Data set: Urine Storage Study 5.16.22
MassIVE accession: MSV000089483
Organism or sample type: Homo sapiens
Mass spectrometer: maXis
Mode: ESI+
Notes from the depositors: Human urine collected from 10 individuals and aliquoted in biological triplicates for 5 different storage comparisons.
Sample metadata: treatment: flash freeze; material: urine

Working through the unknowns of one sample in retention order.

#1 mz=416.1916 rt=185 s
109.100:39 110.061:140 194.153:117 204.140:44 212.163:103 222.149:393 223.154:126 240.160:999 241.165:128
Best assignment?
Tentative composition C19H30NO9+.
Assigned peaks: 110.061 C6H8NO+; 194.153 C12H20NO+; 222.149 C13H20NO2+; 240.160 C13H22NO3+

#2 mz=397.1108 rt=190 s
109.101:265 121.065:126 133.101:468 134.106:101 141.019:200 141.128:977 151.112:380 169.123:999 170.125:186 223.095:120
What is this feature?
Likely formula C16H22O10 ([M+Na]+, ion C16H22NaO10+). This ion alone may not settle the call.
Assigned peaks: 109.101 C8H13+; 121.065 C8H9O+; 133.101 C10H13+; 141.128 C9H17O+; 151.112 C10H15O+; 169.123 C10H17O2+; 223.095 C10H16NaO4+

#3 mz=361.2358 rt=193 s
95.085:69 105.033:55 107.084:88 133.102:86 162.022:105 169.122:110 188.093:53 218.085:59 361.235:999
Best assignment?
Tentative composition C20H34NaO4+. This scan alone may not settle the call.

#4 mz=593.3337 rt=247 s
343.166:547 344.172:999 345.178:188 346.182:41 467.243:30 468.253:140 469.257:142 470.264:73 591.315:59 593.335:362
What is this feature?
Likely formula C33H44N4O6 ([M+H]+, ion C33H45N4O6+).
Assigned peaks: 343.166 C19H23N2O4+; 344.172 C19H24N2O4+•; 468.253 C31H34NO3+; 469.257 C26H35N3O5+•; 470.264 C26H36N3O5+; 593.335 C33H45N4O6+ (precursor)
Candidates for C33H44N4O6 [M+H]+, with the chance of each: CCC1=C(C)C(=O)NC1CC1=NC(=Cc2[nH]c(CC3NC(=O)C(CC)C3C)c(C)c2CCC(=O)O)C(CCC(=O)O)=C1C (in silico) 12%; CCC=C(C)C(Cc1[nH]c(C=C2N=C(CC3NC(=O)C(C)=C3CC)C(C)=C2CCC(=O)O)c(CCC(=O)O)c1C)NC=O 4%; other 84%

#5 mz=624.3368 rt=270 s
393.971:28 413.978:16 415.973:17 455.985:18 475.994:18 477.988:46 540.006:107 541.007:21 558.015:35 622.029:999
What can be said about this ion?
Tentative composition C32H50NO11+. This scan alone may not settle the call. Much of the strong signal is not assigned to this ion.

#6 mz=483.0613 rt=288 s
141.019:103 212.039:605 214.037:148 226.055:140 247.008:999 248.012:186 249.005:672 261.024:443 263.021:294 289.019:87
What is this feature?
Tentative composition C22H21Cl2O8+. This ion alone may not settle the call.
Assigned peaks: 141.019 C6H5O4+; 212.039 C14H9Cl+•; 226.055 C15H11Cl+•; 247.008 C14H9Cl2+; 261.024 C15H11Cl2+; 289.019 C16H11Cl2O+

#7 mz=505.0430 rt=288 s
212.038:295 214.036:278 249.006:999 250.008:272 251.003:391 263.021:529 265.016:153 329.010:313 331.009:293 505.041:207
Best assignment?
Likely formula C22H20Cl2O8 ([M+Na]+, ion C22H20Cl2NaO8+). This ion alone may not settle the call.
Assigned peaks: 212.038 C14H9Cl+•; 249.006 C8H12Cl2NaO3+; 251.003 C13H9Cl2O+; 265.016 C12H12Cl2NaO+; 329.010 C16H12Cl2NaO2+; 331.009 C21H9Cl2+; 505.041 C22H20Cl2NaO8+ (precursor)

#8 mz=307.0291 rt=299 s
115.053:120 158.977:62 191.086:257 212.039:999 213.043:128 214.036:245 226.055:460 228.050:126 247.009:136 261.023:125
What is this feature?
Likely formula C16H12Cl2O2 ([M+H]+, ion C16H13Cl2O2+).
Assigned peaks: 191.086 C15H11+; 212.039 C14H9Cl+•; 226.055 C15H11Cl+•; 261.023 C15H11Cl2+ loss of CH2O2

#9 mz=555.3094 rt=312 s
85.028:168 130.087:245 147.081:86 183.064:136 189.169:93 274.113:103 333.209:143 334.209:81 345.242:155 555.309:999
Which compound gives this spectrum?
Small ions: 130.087 C6H12NO2+, 85.028 C4H5O2+.

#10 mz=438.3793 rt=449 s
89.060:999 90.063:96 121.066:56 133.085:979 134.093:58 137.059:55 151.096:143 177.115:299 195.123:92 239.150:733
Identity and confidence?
Likely formula C23H48O6 ([M+NH4]+, ion C23H52NO6+). Class: Organooxygen compounds.
Assigned peaks: 195.123 C8H19O5+; 239.150 C10H23O6+
Candidates for C23H48O6 [M+NH4]+, with the chance of each: 2-[2-[2-[2-(2-tridecoxyethoxy)ethoxy]ethoxy]ethoxy]ethanol, CCCCCCCCCCCCCOCCOCCOCCOCCOCCO 20%; CCCCCCCCCCCC(C)OCCOCCOCCOCCOCCO (in silico) 11%; other 69%

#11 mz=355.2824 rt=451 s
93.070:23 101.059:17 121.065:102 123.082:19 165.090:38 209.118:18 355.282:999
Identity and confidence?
Small ions: 121.065 C8H9O+, 93.070 C7H9+.

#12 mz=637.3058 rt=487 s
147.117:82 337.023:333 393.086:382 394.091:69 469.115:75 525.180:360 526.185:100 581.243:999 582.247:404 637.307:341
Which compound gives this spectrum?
Tentative composition C33H51O8P2+.
Assigned peaks: 147.117 C11H15+; 337.023 C11H15O8P2+; 393.086 C15H23O8P2+; 525.180 C25H35O8P2+; 581.243 C29H43O8P2+ loss of C4H8; 637.307 C33H51O8P2+ (precursor)
Candidates for C33H50O8P2 [M+H]+, with the chance of each: CC(C)(C)c1ccc(OP2(=O)OCC3(CO2)COP(=O)(Oc2ccc(C(C)(C)C)cc2C(C)(C)C)OC3)c(C(C)(C)C)c1 47%; other 53%

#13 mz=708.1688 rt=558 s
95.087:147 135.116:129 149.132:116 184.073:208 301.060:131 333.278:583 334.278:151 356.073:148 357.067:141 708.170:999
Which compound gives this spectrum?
Small ions: 149.132 C11H17+.

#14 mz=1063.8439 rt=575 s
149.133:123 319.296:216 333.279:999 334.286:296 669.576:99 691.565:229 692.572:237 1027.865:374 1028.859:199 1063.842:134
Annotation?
Mass differences fit HCl to 1027.865. Small ions: 149.133 C11H17+.

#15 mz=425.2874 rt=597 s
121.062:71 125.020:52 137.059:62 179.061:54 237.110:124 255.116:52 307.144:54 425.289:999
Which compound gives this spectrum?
Tentative composition C22H42NaO6+.
Assigned peaks: 121.062 C6H10NaO+; 125.020 C4H6NaO3+; 137.059 C8H9O2+; 237.110 C11H18NaO4+; 425.289 C22H42NaO6+ (precursor)

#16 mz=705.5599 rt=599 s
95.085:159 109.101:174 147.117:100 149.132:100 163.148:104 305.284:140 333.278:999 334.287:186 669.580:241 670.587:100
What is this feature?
Small ions: 147.117 C11H15+, 109.101 C8H13+, 95.085 C7H11+.

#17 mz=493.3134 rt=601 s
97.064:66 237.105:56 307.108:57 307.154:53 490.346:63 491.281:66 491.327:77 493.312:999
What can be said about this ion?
Tentative composition C26H46NaO7+. This ion alone may not settle the call.

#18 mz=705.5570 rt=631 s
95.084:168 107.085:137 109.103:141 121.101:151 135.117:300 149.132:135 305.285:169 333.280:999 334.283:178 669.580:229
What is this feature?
Mass differences fit HCl to 669.580. Small ions: 135.117 C10H15+, 107.085 C8H11+.

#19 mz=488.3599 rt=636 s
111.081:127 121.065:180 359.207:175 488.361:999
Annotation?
The ion is C26H50NO7+. This scan alone may not settle the call.
Assigned peaks: 111.081 C7H11O+; 121.065 C8H9O+; 359.207 C18H31O7+; 488.361 C26H50NO7+ (precursor)

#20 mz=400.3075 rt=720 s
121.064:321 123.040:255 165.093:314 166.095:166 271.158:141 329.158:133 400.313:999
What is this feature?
The ion is C22H42NO5+. This scan alone may not settle the call.
